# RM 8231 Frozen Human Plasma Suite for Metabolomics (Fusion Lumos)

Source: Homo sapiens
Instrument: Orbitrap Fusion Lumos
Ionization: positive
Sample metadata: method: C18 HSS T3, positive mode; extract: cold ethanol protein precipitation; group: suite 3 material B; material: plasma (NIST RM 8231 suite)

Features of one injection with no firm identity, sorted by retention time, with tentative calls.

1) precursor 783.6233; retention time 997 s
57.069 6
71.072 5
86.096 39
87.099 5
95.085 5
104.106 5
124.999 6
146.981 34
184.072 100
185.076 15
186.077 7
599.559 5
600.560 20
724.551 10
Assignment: Ion formula probably C43H87N2NaO6P+. What was isolated is the M+2 isotope of that ion. Confidence 0.66.

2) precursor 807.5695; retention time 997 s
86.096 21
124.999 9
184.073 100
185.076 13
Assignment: Probably PC 38:6, C46H80NO8P, as [M+H]+. What was isolated is the M+1 isotope of that ion. Confidence 0.87.

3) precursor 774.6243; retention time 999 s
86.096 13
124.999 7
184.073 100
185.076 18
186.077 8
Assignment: Tentatively the lipid PC O-36:2 (C44H86NO7P, [M+H]+). What was isolated is the M+2 isotope of that ion. Confidence 0.59.
